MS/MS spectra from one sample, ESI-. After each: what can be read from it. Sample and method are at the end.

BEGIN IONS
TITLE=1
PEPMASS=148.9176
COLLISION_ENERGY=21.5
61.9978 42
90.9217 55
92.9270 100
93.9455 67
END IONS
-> Reads as inorganic or metal-containing ion. Confidence 0.80. Retention 14.8 min.

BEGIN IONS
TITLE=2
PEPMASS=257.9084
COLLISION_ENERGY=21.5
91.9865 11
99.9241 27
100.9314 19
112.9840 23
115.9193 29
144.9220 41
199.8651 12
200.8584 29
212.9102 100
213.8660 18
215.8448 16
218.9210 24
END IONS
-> Reads as inorganic or metal-containing ion. Confidence 0.80. Retention 14.9 min.

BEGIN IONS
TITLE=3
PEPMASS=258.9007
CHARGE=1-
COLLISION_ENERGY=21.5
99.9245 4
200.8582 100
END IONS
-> Reads as inorganic or metal-containing ion. Confidence 0.65. Retention 14.9 min.

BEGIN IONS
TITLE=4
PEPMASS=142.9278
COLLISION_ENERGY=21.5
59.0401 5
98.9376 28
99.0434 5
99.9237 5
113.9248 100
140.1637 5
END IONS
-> Reads as inorganic or metal-containing ion. This scan alone may not settle the call. Confidence 0.78. Retention 14.9 min.

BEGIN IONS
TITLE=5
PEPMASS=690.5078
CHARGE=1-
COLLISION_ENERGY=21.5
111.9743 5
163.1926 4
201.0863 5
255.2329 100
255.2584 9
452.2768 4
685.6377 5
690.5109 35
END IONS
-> Likely the lipid PE 32:0 (C37H74NO8P, [M-H]-). Confidence 0.82. Retention 14.9 min.
Peak formulas, by exact mass: 255.2329: C16H31O2-; 452.2768: C21H43NO7P-; 690.5109: C37H73NO8P- precursor

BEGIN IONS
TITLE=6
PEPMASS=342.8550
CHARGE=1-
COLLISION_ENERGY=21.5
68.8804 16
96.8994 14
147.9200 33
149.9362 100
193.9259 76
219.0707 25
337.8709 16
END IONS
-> Reads as inorganic or metal-containing ion. This scan alone may not settle the call. Confidence 0.78. Retention 14.9 min.

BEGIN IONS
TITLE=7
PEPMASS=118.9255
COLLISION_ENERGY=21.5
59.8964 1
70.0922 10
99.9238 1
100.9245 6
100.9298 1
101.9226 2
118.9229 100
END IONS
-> Reads as inorganic or metal-containing ion. Confidence 0.80. Retention 14.8 min.

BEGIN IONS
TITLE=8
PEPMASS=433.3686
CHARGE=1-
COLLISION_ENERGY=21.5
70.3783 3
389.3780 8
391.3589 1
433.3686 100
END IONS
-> C28H49O3-; most likely C28H50O3 as [M-H]-. No structure assigned. Likely class: Pyrans. Confidence 1.00. Retention 14.9 min.
Peak formulas, by exact mass: 389.3780: C27H49O-; 391.3589: C26H47O2-; 433.3686: C28H49O3- precursor
Candidates for C28H50O3 [M-H]-, with the chance of each: 4-hydroxy-6-tricosylpyran-2-one, CCCCCCCCCCCCCCCCCCCCCCCc1cc(O)cc(=O)o1 (0.49); something else (0.51)

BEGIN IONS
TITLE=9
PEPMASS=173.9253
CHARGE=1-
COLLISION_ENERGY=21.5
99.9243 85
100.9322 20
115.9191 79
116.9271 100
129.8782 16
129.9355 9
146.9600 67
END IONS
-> Reads as inorganic or metal-containing ion. Confidence 0.80. Retention 14.8 min.

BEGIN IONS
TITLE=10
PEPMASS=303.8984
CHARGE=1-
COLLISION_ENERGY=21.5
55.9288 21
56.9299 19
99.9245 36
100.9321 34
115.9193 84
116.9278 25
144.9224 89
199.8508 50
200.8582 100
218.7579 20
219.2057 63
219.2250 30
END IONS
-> Reads as inorganic or metal-containing ion. Confidence 0.80. Retention 14.9 min.

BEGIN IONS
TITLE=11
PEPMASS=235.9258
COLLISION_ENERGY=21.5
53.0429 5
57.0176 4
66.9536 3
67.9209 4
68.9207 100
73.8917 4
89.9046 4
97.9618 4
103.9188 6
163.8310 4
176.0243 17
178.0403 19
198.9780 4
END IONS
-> Reads as inorganic or metal-containing ion. This scan alone may not settle the call. Confidence 0.78. Retention 14.8 min.

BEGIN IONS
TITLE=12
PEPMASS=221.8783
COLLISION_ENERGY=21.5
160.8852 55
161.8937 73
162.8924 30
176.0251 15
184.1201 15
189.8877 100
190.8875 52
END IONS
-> Reads as inorganic or metal-containing ion. Confidence 0.80. Retention 14.8 min.

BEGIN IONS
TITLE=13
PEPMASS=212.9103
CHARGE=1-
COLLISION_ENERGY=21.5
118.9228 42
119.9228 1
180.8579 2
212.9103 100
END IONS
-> Reads as inorganic or metal-containing ion. Confidence 0.80. Retention 14.8 min.

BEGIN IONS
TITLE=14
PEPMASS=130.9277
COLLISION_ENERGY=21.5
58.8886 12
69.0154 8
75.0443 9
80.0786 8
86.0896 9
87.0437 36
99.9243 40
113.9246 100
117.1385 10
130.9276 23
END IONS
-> Reads as inorganic or metal-containing ion. Confidence 0.80. The spectrum may be mixed. Retention 14.8 min.

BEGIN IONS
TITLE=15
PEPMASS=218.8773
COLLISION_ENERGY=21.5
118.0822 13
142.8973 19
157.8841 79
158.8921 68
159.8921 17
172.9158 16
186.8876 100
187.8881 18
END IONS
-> Reads as inorganic or metal-containing ion. Confidence 0.80. Retention 14.9 min.

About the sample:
Species: Solanum lycopersicum
Acquired on: Thermo Q Exactive Plus Orbitrap
This injection: material: roots; strain: Moneymaker; extract: isopropanol/chloroform/methanol lipid extraction; method: C30 reversed phase, negative mode; treatment: control (no waterlogging)
Dataset: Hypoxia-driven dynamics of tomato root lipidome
